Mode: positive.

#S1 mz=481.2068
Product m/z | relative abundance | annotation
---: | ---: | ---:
83.049 | 928 | C5H7O+
89.060 | 1000 | C4H9O2+
93.070 | 870 | C7H9+
95.049 | 798 | C6H7O+
119.086 | 810 | C9H11+
121.065 | 438 | C8H9O+
123.080 | 463 | C8H11O+
133.086 | 470 | C6H13O3+
135.081 | 491 | C9H11O+
151.076 | 428 | C9H11O2+
159.081 | 759 | C11H11O+
173.097 | 474 | C12H13O+
175.076 | 446 | C11H11O2+
181.086 | 420 | C10H13O3+
187.076 | 448 | C12H11O2+
203.106 | 485 | C13H15O2+
205.086 | 809 | C12H13O3+
255.101 | 420 | 
269.118 | 441 | C17H17O3+
325.144 | 443 | 
339.159 | 468 | C21H23O4+
447.346 | 907 | 
Ion formula probably C24H33O10+. Another ion of the same compound would help confirm this. Confidence 0.77. Eluted at 393 s.

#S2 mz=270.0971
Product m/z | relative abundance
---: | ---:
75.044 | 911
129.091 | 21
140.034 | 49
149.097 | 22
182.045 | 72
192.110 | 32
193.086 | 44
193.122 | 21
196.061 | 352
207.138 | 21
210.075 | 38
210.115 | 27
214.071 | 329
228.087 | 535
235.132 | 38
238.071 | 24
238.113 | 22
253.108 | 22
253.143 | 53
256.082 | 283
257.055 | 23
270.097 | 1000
Formula candidates: C12H16NO6+, score 0.67. Under C12H16NO6+: assigned ions: 256.082 C11H14NO6+, 228.087 C10H14NO5+, 214.071 C9H12NO5+, 196.061 C9H10NO4+, 193.086 C11H13O3+, 182.045 C8H8NO4+, 140.034 C6H6NO3+, 75.044 C3H7O2+. Mass differences fit C2H2O to 228.087. Eluted at 388 s.

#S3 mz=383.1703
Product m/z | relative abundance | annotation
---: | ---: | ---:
173.096 | 384 | C12H13O+
189.091 | 405 | C12H13O2+
199.112 | 409 | C14H15O+
217.086 | 409 | C13H13O3+
217.122 | 391 | C14H17O2+
227.107 | 390 | 
245.081 | 422 | 
245.115 | 378 | 
259.133 | 522 | C16H19O3+
273.113 | 381 | C16H17O4+
273.148 | 468 | C17H21O3+
287.128 | 458 | C17H19O4+ (C2H8O4 lost)
301.143 | 578 | C18H21O4+ (CH6O4 lost)
305.102 | 431 | C16H17O6+ (C3H10O2 lost)
305.139 | 553 | C17H21O5+ (C2H6O3 lost)
319.121 | 358 | 
319.159 | 557 | 
333.134 | 395 | C18H21O6+ (CH6O2 lost)
347.149 | 641 | C19H23O6+ (2 H2O lost)
351.151 | 479 | 
365.162 | 848 | 
383.171 | 1000 | C19H27O8+ precursor
Ion C19H27O8+, likely [M+H]+ of C19H26O8; structure open. Confidence 0.95. Eluted at 344 s.

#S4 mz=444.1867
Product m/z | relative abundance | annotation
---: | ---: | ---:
95.049 | 232 | C6H7O+
117.055 | 471 | C5H9O3+
271.097 | 234 | 
285.113 | 260 | C17H17O4+
289.107 | 282 | 
303.122 | 284 | C17H19O5+
313.107 | 243 | C18H17O5+
317.138 | 307 | C18H21O5+
331.117 | 584 | C18H19O6+
345.134 | 404 | C19H21O6+ (CH9NO4 lost)
349.130 | 613 | C18H21O7+ (C2H9NO3 lost)
359.113 | 265 | C19H19O7+ (CH11NO3 lost)
363.144 | 610 | C19H23O7+ (CH7NO3 lost)
363.181 | 219 | 
367.139 | 228 | C18H23O8+ (C2H7NO2 lost)
377.122 | 448 | C19H21O8+ (CH9NO2 lost)
381.157 | 476 | 
391.134 | 557 | 
391.177 | 362 | 
395.134 | 442 | C19H23O9+ (CH7NO lost)
409.148 | 1000 | 
427.158 | 326 | 
Ion C20H30NO10+, likely [M+NH4]+ of C20H26O10; structure open. Confidence 0.96. Eluted at 321 s.

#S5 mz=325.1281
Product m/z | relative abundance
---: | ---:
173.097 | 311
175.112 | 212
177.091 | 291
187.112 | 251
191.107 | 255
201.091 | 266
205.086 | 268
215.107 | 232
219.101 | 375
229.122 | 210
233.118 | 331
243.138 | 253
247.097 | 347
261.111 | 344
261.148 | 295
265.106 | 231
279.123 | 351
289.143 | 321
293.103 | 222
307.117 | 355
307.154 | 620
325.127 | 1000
Mass differences fit H2O to 307.117, CH4O to 293.103, CH2O2 to 279.123, CH2O2 + H2O to 261.111. Eluted at 336 s.

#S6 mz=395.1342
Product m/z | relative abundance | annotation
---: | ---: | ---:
215.107 | 213 | C14H15O2+
227.107 | 198 | C15H15O2+
229.123 | 209 | C15H17O2+
253.124 | 238 | 
257.117 | 232 | C16H17O3+
271.133 | 295 | C17H19O3+
285.112 | 205 | C17H17O4+
285.148 | 307 | 
289.108 | 221 | C16H17O5+
299.128 | 289 | C18H19O4+ (CH4O5 lost)
303.124 | 253 | C17H19O5+ (C2H4O4 lost)
313.143 | 390 | 
317.102 | 194 | C17H17O6+ (C2H6O3 lost)
317.139 | 277 | C18H21O5+ (CH2O4 lost)
331.118 | 220 | C18H19O6+ (CH2O2 + H2O lost)
331.154 | 536 | 
349.165 | 259 | 
359.149 | 461 | 
363.153 | 288 | 
377.123 | 220 | C19H21O8+ (H2O lost)
377.163 | 503 | 
395.132 | 1000 | C19H23O9+ precursor
Ion C19H23O9+, likely [M+H]+ of C19H22O9; structure open. Confidence 0.90. Eluted at 323 s.

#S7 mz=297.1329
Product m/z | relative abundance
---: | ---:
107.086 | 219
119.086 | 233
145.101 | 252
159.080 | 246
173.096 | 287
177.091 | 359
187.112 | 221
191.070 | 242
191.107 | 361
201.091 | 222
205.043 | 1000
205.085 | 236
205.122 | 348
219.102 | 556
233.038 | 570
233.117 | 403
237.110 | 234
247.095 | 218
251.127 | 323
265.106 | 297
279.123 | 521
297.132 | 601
Mass differences fit H2O to 279.123, CH4O to 265.106, CH2O2 to 251.127, CH2O2 + H2O to 233.117. Small ions: 145.101 C11H13+, 119.086 C9H11+, 107.086 C8H11+. Eluted at 348 s.

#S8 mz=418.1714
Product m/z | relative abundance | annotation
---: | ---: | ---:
153.055 | 351 | C8H9O3+
189.091 | 422 | C12H13O2+
217.087 | 394 | C13H13O3+
235.096 | 398 | C13H15O4+
259.097 | 349 | C15H15O4+
263.091 | 347 | 
277.107 | 551 | C15H17O5+
291.086 | 474 | C15H15O6+
291.122 | 433 | C16H19O5+
305.101 | 593 | C16H17O6+
309.097 | 360 | C15H17O7+
319.117 | 488 | C17H19O6+ (CH9NO4 lost)
323.112 | 556 | C16H19O7+ (C2H9NO3 lost)
337.128 | 729 | C17H21O7+ (CH7NO3 lost)
341.123 | 378 | C16H21O8+ (C2H7NO2 lost)
347.149 | 347 | 
351.108 | 588 | C17H19O8+ (CH9NO2 lost)
355.141 | 664 | 
365.124 | 935 | C18H21O8+ (2 H2O + NH3 lost)
369.118 | 668 | C17H21O9+ (CH7NO lost)
383.132 | 1000 | 
401.140 | 365 | 
Ion C18H28NO10+, likely [M+NH4]+ of C18H24O10; structure open. Confidence 0.91. Eluted at 292 s.

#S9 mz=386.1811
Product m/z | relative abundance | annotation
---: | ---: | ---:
89.060 | 267 | C4H9O2+
133.086 | 233 | C6H13O3+
245.118 | 268 | C15H17O3+
259.133 | 288 | C16H19O3+
273.113 | 297 | C16H17O4+
277.109 | 213 | 
287.129 | 295 | C17H19O4+ (CH9NO4 lost)
291.124 | 359 | C16H19O5+ (C2H9NO3 lost)
294.112 | 400 | 
305.103 | 215 | C16H17O6+ (C2H11NO2 lost)
305.139 | 588 | C17H21O5+ (CH7NO3 lost)
315.124 | 217 | C18H19O5+ (H9NO3 lost)
319.120 | 240 | 
323.114 | 310 | C16H19O7+ (C2H9NO lost)
323.151 | 399 | 
333.135 | 620 | C18H21O6+ (2 H2O + NH3 lost)
333.172 | 241 | 
337.131 | 237 | 
351.109 | 220 | 
351.146 | 1000 | 
369.120 | 202 | 
369.158 | 621 | 
Ion C18H28NO8+, likely [M+NH4]+ of C18H24O8; structure open. Confidence 0.95. Eluted at 305 s.

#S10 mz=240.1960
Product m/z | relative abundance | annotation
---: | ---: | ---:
86.060 | 104 | C4H8NO+
87.044 | 239 | C4H7O2+
98.060 | 66 | C5H8NO+
104.071 | 1000 | C4H10NO2+
116.071 | 103 | C5H10NO2+
152.071 | 40 | 
152.107 | 42 | C9H14NO+ (C5H12O lost)
162.092 | 39 | 
163.021 | 149 | 
170.118 | 119 | C9H16NO2+ (C5H10 lost)
172.133 | 594 | C9H18NO2+ (C5H8 lost)
180.065 | 48 | 
180.101 | 64 | 
191.016 | 341 | 
208.061 | 118 | 
208.097 | 78 | 
222.075 | 54 | 
222.113 | 63 | 
222.148 | 56 | 
223.097 | 52 | 
223.133 | 56 | 
240.196 | 959 | C14H26NO2+ precursor
Ion C14H26NO2+, likely [M+H]+ of C14H25NO2; structure open. Confidence 0.88. Eluted at 298 s.
Possible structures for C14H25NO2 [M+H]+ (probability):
11% CC(C)=CCN(CC=C(C)C)CCCC(=O)O (in silico)
89% none of these

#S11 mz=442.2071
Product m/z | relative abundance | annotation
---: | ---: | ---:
119.086 | 220 | C9H11+
153.055 | 206 | C8H9O3+
269.117 | 208 | 
273.112 | 240 | 
287.128 | 237 | 
301.143 | 254 | C18H21O4+
315.122 | 340 | C18H19O5+
319.154 | 196 | C18H23O5+
329.138 | 212 | C19H21O5+
329.175 | 187 | C20H25O4+
347.150 | 377 | C19H23O6+ (C2H9NO3 lost)
361.165 | 362 | C20H25O6+ (CH7NO3 lost)
365.162 | 286 | C19H25O7+ (C2H7NO2 lost)
375.143 | 448 | 
379.175 | 314 | C20H27O7+ (CH5NO2 lost)
389.159 | 289 | C21H25O7+ (2 H2O + NH3 lost)
389.197 | 232 | 
393.154 | 514 | C20H25O8+ (CH7NO lost)
407.170 | 688 | C21H27O8+ (H2O + NH3 lost)
410.229 | 1000 | 
425.182 | 291 | C21H29O9+ (NH3 lost)
442.201 | 255 | 
Ion C21H32NO9+, likely [M+NH4]+ of C21H28O9; structure open. Confidence 0.94. Eluted at 408 s.

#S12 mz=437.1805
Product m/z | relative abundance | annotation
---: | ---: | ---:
95.049 | 175 | C6H7O+
95.085 | 166 | C7H11+
187.112 | 223 | C13H15O+
211.112 | 163 | C15H15O+
229.122 | 163 | C15H17O2+
271.132 | 162 | 
281.116 | 171 | 
285.112 | 174 | C17H17O4+
299.128 | 179 | C18H19O4+
313.143 | 179 | C19H21O4+
327.123 | 198 | C19H19O5+
341.138 | 172 | C20H21O5+ (C2H8O4 lost)
345.132 | 163 | 
359.150 | 212 | C20H23O6+ (C2H6O3 lost)
369.133 | 176 | C21H21O6+ (CH8O3 lost)
373.164 | 204 | C21H25O6+ (CH2O2 + H2O lost)
387.265 | 169 | 
401.203 | 215 | 
405.155 | 235 | C21H25O8+ (CH4O lost)
405.274 | 191 | 
419.164 | 337 | 
437.182 | 1000 | C22H29O9+ precursor
Ion C22H29O9+, likely [M+H]+ of C22H28O9; structure open. Confidence 0.71. Eluted at 413 s.
Possible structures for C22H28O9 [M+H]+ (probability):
37% holocanthone, CC(=O)OC1C(=O)OC2CC3C(C)=CC(=O)C(O)C3(C)C3C4(O)OCC23C1C(C)C4O
7% COC(=O)C(CC(=O)O)C1(C)CCC2C(=O)OC(c3ccoc3)CC2(C)C1C(=O)OC
6% COC(=O)CC(C(=O)OC)C1(C)CCC2C(=O)OC(c3ccoc3)CC2C1C(=O)OC
50% none of these

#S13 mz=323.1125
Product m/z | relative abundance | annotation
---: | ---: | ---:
149.060 | 146 | C9H9O2+
157.101 | 148 | C12H13+
189.055 | 142 | C11H9O3+
199.112 | 148 | C14H15O+
203.106 | 167 | C13H15O2+
217.050 | 461 | C12H9O4+
217.123 | 224 | C14H17O2+
231.066 | 146 | C13H11O4+ (C3H8O3 lost)
231.138 | 184 | 
235.060 | 467 | C12H11O5+ (C4H8O2 lost)
245.117 | 214 | C15H17O3+ (CH2O4 lost)
249.076 | 141 | C13H13O5+ (C3H6O2 lost)
259.060 | 853 | C14H11O5+ (C2H8O2 lost)
259.133 | 240 | 
277.071 | 1000 | C14H13O6+ (C2H6O lost)
277.143 | 248 | 
287.127 | 162 | 
291.086 | 521 | C15H15O6+ (CH4O lost)
305.138 | 335 | 
305.174 | 174 | 
309.096 | 307 | C15H17O7+ (CH2 lost)
323.111 | 333 | C16H19O7+ precursor
Ion C16H19O7+, likely [M+H]+ of C16H18O7; structure open. Confidence 0.85. Eluted at 384 s.

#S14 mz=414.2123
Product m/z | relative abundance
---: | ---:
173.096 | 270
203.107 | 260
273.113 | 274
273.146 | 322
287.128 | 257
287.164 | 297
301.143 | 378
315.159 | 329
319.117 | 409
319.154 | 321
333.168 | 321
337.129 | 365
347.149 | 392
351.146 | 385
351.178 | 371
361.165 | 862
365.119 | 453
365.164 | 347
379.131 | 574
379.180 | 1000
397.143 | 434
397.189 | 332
Unassigned. Eluted at 382 s.

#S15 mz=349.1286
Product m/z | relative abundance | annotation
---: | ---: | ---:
157.102 | 242 | C12H13+
171.117 | 202 | C13H15+
187.112 | 177 | C13H15O+
197.133 | 192 | C15H17+
225.128 | 247 | C16H17O+
229.122 | 230 | C15H17O2+
243.101 | 233 | C15H15O3+
243.137 | 288 | 
257.116 | 202 | 
257.154 | 283 | 
267.138 | 207 | 
271.133 | 215 | C17H19O3+ (CH2O4 lost)
285.115 | 206 | 
285.149 | 423 | 
289.145 | 201 | 
303.123 | 292 | C17H19O5+ (CH2O2 lost)
303.159 | 374 | 
313.143 | 292 | 
317.146 | 204 | 
331.117 | 197 | C18H19O6+ (H2O lost)
331.154 | 613 | 
349.127 | 1000 | C18H21O7+ precursor
Ion C18H21O7+, likely [M+H]+ of C18H20O7; structure open. Confidence 0.77. Eluted at 346 s.

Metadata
Source given for the study: environmental samples
Mass spectrometer: Q-Exactive
Preparation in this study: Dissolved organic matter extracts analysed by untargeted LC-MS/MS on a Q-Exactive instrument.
Method: Q-Exactive LC-MS/MS
Material: seawater dissolved organic matter extract
Project: DOM Scripps Pier - 02162016
